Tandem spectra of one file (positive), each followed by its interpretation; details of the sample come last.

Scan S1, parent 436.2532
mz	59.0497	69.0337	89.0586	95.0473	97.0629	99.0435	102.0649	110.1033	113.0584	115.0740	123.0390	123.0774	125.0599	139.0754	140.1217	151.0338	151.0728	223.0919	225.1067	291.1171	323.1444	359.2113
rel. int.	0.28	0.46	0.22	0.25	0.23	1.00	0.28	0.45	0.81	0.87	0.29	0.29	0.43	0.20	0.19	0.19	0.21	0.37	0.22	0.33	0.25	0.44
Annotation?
Best ion formula, uncertain: C20H38NO9+. A better scan would help confirm this. Much of the strong signal is not assigned to this ion. It comes off at 64 s.

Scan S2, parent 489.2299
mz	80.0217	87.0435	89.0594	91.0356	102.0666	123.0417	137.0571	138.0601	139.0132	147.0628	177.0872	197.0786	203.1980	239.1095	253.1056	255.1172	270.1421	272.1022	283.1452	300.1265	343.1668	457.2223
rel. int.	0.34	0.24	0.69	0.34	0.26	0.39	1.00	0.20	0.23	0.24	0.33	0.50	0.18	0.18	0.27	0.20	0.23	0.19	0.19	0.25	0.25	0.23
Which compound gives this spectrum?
Fragments with one fitting formula: 139.0132 C5H3N2O3+, 89.0594 C4H9O2+, 87.0435 C4H7O2+. Commonly read as 89.0594 (polyethylene glycol unit), though other structures fit. No formula scored well. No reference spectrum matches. It comes off at 64 s.

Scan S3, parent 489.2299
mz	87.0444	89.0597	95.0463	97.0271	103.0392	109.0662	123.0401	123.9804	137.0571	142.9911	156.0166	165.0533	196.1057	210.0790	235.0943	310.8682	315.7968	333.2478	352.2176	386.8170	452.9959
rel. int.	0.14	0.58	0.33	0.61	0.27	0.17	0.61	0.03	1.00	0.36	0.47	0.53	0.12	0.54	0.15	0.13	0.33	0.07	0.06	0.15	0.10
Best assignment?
Fragments with one fitting formula: 103.0392 C4H7O3+, 89.0597 C4H9O2+, 87.0444 C4H7O2+. Commonly read as 89.0597 (polyethylene glycol unit), though other structures fit. No formula scored well. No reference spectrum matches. It comes off at 64 s.

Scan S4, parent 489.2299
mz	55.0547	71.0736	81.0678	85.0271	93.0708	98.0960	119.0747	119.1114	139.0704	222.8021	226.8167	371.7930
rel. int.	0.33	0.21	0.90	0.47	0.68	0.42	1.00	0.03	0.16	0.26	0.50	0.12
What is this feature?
Fragments with one fitting formula: 98.0960 C6H12N+, 55.0547 C4H7+. No formula scored well. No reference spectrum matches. It comes off at 64 s.

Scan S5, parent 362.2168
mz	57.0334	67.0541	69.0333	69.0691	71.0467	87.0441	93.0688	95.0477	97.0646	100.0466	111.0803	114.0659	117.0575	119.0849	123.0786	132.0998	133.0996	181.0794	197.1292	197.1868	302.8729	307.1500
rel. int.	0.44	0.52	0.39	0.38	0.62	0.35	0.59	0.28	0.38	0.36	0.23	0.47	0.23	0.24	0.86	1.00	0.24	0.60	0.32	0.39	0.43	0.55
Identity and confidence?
Best ion formula, uncertain: C17H32NO7+. It comes off at 65 s.

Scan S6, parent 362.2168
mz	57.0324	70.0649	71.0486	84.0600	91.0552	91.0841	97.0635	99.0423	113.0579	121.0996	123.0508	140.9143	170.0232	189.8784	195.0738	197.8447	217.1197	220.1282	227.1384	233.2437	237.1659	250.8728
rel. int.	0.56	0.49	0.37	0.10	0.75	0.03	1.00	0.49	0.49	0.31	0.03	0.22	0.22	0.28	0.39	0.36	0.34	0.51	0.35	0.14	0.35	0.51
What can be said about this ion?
Best ion formula, uncertain: C17H32NO7+. A better scan would help confirm this. It comes off at 65 s.

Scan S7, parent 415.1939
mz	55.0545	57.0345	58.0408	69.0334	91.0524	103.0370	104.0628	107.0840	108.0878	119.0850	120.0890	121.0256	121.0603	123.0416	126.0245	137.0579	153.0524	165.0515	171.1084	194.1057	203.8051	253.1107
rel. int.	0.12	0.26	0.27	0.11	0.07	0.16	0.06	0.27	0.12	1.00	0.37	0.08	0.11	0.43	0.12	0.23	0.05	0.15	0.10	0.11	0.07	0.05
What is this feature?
Fragments with one fitting formula: 119.0850 C9H11+, 55.0545 C4H7+. No formula scored well. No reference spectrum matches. It comes off at 66 s.

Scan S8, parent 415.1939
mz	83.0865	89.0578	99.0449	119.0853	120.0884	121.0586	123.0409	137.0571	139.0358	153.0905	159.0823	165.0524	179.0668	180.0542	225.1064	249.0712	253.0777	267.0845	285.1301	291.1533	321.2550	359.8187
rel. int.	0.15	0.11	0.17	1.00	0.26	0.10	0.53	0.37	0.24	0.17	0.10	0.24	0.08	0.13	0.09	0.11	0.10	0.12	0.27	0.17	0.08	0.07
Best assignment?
Fragments with one fitting formula: 119.0853 C9H11+, 99.0449 C5H7O2+. No formula scored well. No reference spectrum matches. It comes off at 67 s.

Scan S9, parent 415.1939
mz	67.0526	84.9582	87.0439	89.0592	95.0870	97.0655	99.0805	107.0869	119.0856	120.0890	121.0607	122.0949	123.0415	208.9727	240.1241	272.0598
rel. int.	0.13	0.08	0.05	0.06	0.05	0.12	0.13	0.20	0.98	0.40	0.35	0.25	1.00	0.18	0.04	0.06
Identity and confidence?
Fragments with one fitting formula: 119.0856 C9H11+, 99.0805 C6H11O+, 97.0655 C6H9O+, 89.0592 C4H9O2+, 87.0439 C4H7O2+. No formula scored well. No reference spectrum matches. It comes off at 68 s.

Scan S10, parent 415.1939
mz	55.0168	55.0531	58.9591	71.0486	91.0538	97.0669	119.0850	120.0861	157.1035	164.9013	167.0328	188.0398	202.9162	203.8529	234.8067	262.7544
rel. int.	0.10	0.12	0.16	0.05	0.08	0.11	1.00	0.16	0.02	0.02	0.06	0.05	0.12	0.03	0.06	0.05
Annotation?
Fragments with one fitting formula: 119.0850 C9H11+, 91.0538 C7H7+. No formula scored well. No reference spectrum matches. It comes off at 68 s.

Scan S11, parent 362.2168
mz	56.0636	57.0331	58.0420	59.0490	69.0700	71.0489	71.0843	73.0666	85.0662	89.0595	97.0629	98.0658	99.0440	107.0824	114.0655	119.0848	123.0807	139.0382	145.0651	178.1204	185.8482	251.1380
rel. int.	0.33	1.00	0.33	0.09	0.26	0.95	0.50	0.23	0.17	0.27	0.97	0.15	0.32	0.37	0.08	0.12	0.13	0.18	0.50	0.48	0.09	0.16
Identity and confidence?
Best ion formula, uncertain: C17H32NO7+. A better scan would help confirm this. It comes off at 68 s.
Peaks: 57.0331 C3H5O+; 59.0490 C3H7O+; 69.0700 C5H9+; 71.0489 C4H7O+; 89.0595 C4H9O2+; 99.0440 C5H7O2+; 119.0848 C9H11+; 123.0807 C8H11O+; 139.0382 C7H7O3+; 145.0651 C10H9O+

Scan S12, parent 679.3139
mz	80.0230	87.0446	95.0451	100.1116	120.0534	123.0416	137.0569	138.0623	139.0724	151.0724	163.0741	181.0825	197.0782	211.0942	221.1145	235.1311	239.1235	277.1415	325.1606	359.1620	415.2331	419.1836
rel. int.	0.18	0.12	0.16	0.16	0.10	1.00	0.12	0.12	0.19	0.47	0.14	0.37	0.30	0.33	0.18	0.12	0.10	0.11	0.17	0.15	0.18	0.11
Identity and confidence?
Fragments with one fitting formula: 100.1116 C6H14N+, 87.0446 C4H7O2+. No formula scored well. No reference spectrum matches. It comes off at 69 s.

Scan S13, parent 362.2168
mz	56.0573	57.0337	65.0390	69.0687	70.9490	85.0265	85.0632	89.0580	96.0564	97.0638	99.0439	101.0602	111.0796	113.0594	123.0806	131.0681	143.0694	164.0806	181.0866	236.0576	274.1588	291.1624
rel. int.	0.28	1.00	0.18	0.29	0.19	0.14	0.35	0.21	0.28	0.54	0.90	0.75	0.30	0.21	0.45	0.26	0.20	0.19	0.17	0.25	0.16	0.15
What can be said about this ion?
Best ion formula, uncertain: C17H32NO7+. It comes off at 70 s.
Peaks: 57.0337 C3H5O+; 65.0390 C5H5+; 97.0638 C6H9O+; 99.0439 C5H7O2+; 101.0602 C5H9O2+; 111.0796 C7H11O+; 113.0594 C6H9O2+; 123.0806 C8H11O+; 143.0694 C7H11O3+; 181.0866 C10H13O3+
Possible structures for C17H28O7 [M+NH4]+ (probability): 13% Monic acid A, CC(=CC(=O)O)CC1OCC(CC2OC2C(C)C(C)O)C(O)C1O; 5% [6-oxo-6-(2-prop-2-enoyloxyethoxy)hexyl] 6-hydroxyhexanoate, C=CC(=O)OCCOC(=O)CCCCCOC(=O)CCCCCO; 82% none of these

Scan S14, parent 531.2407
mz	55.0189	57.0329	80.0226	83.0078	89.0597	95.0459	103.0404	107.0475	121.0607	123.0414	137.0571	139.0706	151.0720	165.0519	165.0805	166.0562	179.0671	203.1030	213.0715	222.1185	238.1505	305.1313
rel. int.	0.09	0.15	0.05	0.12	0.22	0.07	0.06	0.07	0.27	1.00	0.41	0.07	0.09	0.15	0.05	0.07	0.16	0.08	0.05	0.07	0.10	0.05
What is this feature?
Fragments with one fitting formula: 89.0597 C4H9O2+, 57.0329 C3H5O+. Commonly read as 89.0597 (polyethylene glycol unit), though other structures fit. No formula scored well. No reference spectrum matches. It comes off at 72 s.

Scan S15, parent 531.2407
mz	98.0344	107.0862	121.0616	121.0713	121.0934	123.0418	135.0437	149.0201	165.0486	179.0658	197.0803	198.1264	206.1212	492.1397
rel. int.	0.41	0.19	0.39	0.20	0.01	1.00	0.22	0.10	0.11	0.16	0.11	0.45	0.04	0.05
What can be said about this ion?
Fragments with one fitting formula: 107.0862 C8H11+, 98.0344 C3H4N3O+. No formula scored well. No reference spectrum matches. It comes off at 72 s.

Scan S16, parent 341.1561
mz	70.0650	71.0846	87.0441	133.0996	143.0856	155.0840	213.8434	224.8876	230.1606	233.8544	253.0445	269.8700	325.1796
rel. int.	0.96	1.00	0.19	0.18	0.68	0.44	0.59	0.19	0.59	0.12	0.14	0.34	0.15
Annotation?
Fragments with one fitting formula: 143.0856 C11H11+, 87.0441 C4H7O2+, 71.0846 C5H11+, 70.0650 C4H8N+. Commonly read as 70.0650 (proline immonium), though other structures fit. Ranked ion formulas (unconfirmed): C12H25N2O9+ (score 0.09, explains 41%). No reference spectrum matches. It comes off at 73 s.

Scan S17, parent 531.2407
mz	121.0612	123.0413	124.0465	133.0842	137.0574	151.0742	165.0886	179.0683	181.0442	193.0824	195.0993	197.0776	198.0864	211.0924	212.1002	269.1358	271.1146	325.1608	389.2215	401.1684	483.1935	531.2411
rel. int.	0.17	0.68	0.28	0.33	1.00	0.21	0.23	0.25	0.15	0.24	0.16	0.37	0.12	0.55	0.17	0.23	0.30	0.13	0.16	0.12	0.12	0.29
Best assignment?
No formula scored well. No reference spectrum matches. It comes off at 74 s.

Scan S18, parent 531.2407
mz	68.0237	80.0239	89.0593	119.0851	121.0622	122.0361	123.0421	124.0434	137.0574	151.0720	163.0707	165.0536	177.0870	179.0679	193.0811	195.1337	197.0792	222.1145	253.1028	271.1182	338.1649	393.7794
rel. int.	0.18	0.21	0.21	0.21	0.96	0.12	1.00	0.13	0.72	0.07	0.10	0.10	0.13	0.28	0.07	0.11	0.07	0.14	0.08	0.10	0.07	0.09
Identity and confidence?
Fragments with one fitting formula: 119.0851 C9H11+, 89.0593 C4H9O2+, 80.0239 C3H2N3+, 68.0237 C2H2N3+. Commonly read as 89.0593 (polyethylene glycol unit), though other structures fit. No formula scored well. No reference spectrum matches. It comes off at 74 s.

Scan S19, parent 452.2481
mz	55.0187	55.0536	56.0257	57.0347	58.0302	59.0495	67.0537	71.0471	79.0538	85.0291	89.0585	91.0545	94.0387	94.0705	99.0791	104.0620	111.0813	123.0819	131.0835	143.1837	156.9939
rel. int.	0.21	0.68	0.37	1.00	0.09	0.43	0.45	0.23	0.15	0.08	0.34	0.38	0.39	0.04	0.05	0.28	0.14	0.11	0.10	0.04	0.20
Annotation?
Fragments with one fitting formula: 91.0545 C7H7+, 85.0291 C4H5O2+, 79.0538 C6H7+, 67.0537 C5H7+, 59.0495 C3H7O+, 55.0536 C4H7+, 55.0187 C3H3O+. Commonly read as 91.0545 (benzyl or tropylium), though other structures fit. No formula scored well. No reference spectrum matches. It comes off at 75 s.

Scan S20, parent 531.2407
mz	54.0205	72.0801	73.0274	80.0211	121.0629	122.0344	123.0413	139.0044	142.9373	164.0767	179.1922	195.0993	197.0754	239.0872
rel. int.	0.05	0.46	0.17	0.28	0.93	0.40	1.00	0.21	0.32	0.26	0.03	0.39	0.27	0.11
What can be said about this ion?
Fragments with one fitting formula: 122.0344 C5H4N3O+, 72.0801 C4H10N+. No formula scored well. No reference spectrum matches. It comes off at 75 s.

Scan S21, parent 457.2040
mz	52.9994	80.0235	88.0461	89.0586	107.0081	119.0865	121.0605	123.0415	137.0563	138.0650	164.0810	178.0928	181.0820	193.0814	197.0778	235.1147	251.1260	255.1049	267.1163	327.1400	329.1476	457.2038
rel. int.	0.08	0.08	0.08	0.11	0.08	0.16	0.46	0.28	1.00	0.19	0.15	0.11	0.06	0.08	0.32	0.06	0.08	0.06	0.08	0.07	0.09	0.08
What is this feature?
Fragments with one fitting formula: 80.0235 C3H2N3+. No formula scored well. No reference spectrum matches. It comes off at 76 s.

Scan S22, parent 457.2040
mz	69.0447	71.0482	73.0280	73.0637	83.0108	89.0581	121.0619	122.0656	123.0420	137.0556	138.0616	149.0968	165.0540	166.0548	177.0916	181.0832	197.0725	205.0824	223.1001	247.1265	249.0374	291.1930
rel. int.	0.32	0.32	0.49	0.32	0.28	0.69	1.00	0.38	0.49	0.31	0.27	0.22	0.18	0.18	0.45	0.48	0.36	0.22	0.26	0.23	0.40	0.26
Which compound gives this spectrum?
Fragments with one fitting formula: 149.0968 C10H13O+, 73.0280 C3H5O2+, 69.0447 C3H5N2+. No formula scored well. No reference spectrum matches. It comes off at 76 s.

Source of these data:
Sample origin: Tunicata
Mass spectrometer: 6545 Q-TOF LC/MS
Study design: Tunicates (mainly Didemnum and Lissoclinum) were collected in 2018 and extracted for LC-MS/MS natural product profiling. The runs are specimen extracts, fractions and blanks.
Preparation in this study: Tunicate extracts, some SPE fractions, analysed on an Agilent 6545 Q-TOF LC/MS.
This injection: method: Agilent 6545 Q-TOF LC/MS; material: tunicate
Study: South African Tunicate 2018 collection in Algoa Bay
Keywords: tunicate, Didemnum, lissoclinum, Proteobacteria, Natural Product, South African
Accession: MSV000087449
